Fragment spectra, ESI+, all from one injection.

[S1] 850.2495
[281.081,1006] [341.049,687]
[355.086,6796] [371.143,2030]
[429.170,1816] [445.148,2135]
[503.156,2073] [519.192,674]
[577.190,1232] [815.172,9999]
Likely siloxane background ion. A better scan would help confirm this. Confidence 0.93. tR 15.8 min.

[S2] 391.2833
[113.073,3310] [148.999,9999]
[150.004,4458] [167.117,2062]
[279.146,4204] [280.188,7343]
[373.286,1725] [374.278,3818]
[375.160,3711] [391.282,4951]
Tentative composition C24H39O4+. A better scan would help confirm this. Much of the strong signal is not assigned to this ion. tR 15.5 min.

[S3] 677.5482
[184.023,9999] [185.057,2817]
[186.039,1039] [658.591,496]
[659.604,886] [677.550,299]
Tentative composition C37H76N2O6P+. What was isolated is the M+2 isotope of that ion. tR 16.0 min.

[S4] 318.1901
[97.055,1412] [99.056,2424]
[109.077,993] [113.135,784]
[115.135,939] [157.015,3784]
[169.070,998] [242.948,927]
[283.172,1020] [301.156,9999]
The ion is C15H28NO6+. A better scan would help confirm this. Much of the strong signal is not assigned to this ion. tR 15.8 min.

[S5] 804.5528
[184.031,9999] [620.513,643]
[621.508,215] [743.577,545]
[744.526,4167] [745.542,1440](C44H76NO6P+•)
[787.649,224]
C46H79NO8P+; most likely C46H78NO8P as [M+H]+. No structure assigned. A better scan would help confirm this. Confidence 0.77. tR 17.1 min.

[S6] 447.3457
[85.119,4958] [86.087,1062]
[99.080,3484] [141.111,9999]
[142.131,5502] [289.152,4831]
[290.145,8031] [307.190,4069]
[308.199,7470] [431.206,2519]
Tentative composition C28H47O4+. Much of the strong signal is not assigned to this ion. tR 15.2 min.

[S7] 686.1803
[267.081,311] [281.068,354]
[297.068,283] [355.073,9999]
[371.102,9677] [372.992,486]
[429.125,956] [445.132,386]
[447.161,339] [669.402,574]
Likely siloxane background ion. A better scan would help confirm this. Confidence 0.93. tR 16.2 min.

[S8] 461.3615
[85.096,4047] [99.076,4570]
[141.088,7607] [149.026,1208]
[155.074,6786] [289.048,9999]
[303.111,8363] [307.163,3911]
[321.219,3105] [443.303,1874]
The ion is C29H49O4+. A better scan would help confirm this. Much of the strong signal is not assigned to this ion. tR 16.7 min.

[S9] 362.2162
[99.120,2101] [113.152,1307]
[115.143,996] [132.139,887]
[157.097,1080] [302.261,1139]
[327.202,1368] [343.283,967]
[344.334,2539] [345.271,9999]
The ion is C17H32NO7+. A better scan would help confirm this. Much of the strong signal is not assigned to this ion. tR 15.3 min.

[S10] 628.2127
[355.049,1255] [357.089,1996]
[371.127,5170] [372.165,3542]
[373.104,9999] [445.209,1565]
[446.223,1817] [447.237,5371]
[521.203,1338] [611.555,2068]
Likely siloxane background ion. A better scan would help confirm this. Confidence 0.89. tR 16.4 min.

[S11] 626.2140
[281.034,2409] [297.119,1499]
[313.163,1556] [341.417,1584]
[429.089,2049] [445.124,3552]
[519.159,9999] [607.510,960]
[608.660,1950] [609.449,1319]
Likely siloxane background ion. A better scan would help confirm this. Confidence 0.93. tR 16.0 min.

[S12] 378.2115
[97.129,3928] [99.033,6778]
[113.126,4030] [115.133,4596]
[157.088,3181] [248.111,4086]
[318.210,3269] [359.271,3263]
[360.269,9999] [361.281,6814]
Unknown. tR 16.9 min.

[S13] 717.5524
[184.038,9999](C11H6NO2+) [587.511,345]
[593.571,681] [657.443,593]
[659.407,265] [673.439,259]
[699.556,2871] [700.519,797]
[717.560,1579](precursor)
A weak lead: SM 34:2;O3, C39H77N2O7P, [M+H]+. A better scan would help confirm this. Confidence 0.67. tR 15.7 min.

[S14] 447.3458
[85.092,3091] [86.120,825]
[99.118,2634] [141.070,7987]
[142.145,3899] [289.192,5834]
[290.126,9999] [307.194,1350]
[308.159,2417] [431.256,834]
Tentative composition C28H47O4+. Much of the strong signal is not assigned to this ion. tR 15.9 min.

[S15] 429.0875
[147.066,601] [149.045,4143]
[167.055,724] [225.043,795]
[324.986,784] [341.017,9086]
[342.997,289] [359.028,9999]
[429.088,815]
Likely siloxane background ion. Confidence 0.95. tR 16.4 min.

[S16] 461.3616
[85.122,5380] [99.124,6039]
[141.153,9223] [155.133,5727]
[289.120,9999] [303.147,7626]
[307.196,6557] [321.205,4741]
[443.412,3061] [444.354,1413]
Tentative composition C29H49O4+. A better scan would help confirm this. Much of the strong signal is not assigned to this ion. tR 16.2 min.

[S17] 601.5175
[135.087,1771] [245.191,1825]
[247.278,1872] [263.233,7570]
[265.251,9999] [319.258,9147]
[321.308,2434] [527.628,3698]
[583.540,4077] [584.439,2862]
Tentative composition C39H69O4+. tR 15.6 min.

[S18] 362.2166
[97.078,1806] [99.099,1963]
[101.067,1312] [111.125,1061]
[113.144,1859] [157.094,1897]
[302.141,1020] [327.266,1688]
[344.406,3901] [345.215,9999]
The ion is C17H32NO7+. A better scan would help confirm this. tR 15.8 min.

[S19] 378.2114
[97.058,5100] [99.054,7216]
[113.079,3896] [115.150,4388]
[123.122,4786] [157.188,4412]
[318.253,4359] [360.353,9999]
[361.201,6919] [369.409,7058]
Unassigned. tR 15.6 min.

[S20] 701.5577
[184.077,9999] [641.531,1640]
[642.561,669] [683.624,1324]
Tentative composition C39H78N2O6P+. A better scan would help confirm this. tR 16.9 min.

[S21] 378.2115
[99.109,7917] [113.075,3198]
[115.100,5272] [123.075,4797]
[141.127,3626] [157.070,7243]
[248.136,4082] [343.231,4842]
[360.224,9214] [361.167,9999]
Tentative composition C17H32NO8+. A better scan would help confirm this. Much of the strong signal is not assigned to this ion. tR 16.1 min.

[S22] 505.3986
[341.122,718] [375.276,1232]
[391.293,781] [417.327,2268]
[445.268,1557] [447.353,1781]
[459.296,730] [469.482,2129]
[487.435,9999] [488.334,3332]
Tentative composition C30H53N2O4+. A better scan would help confirm this. Much of the strong signal is not assigned to this ion. tR 15.7 min.

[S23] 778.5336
[146.982,5952](C2H5NaO4P+) [184.073,248]
[465.237,377] [573.487,3230](C37H65O4+)
[595.469,9999] [719.462,4677](C39H69NaO8P+)
[778.535,2259](precursor)
Tentative composition C42H78NNaO8P+. Confidence 0.51. tR 17.2 min.

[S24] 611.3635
[443.176,1256](C28H28O3P+) [499.239,9999](C32H36O3P+)
[555.302,2308](C36H44O3P+)
Tentative composition C40H52O3P+. Confidence 0.66. tR 16.6 min.
Candidates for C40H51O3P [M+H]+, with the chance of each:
  CC(C)(C)c1ccc(OP(Oc2ccc(-c3ccccc3)cc2)Oc2ccc(C(C)(C)C)cc2C(C)(C)C)c(C(C)(C)C)c1 (in silico): 0.10
  something else: 0.90

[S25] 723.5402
[146.982,1255](C2H5NaO4P+) [500.482,271]
[518.493,243] [540.475,9999]
[664.467,3977](C36H68NNaO6P+) [723.542,378](precursor)
A weak lead: SM 34:2;O2, C39H77N2O6P, [M+Na]+. Confidence 0.55. tR 16.4 min.

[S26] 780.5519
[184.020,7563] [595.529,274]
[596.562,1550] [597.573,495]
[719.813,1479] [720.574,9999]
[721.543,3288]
Tentative composition C44H79NO8P+. A better scan would help confirm this. tR 17.2 min.

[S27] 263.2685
[104.992,673] [123.080,229]
[132.138,9999](C7H18NO+) [137.096,214]
[146.154,205] [217.158,243]
[245.117,248] [245.153,454]
[245.226,285]
Tentative composition C14H35N2O2+. Confidence 0.74. tR 15.7 min.

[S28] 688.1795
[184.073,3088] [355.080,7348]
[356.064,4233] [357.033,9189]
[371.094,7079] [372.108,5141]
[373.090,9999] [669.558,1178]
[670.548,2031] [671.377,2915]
Likely siloxane background ion. A better scan would help confirm this. Confidence 0.93. tR 16.3 min.

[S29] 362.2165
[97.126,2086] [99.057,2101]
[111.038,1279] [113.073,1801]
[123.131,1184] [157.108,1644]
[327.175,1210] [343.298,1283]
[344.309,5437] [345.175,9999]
The ion is C17H32NO7+. A better scan would help confirm this. tR 16.7 min.

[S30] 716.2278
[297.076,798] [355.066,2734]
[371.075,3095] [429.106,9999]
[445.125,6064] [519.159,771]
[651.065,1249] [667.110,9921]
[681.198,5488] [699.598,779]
Likely siloxane background ion. A better scan would help confirm this. Confidence 0.93. tR 15.2 min.

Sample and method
Organism or sample type: Homo sapiens
Mass spectrometer: LTQ Velos ETD
Method: LC-MS/MS lipidomics positive mode
Material: blood plasma
Clinical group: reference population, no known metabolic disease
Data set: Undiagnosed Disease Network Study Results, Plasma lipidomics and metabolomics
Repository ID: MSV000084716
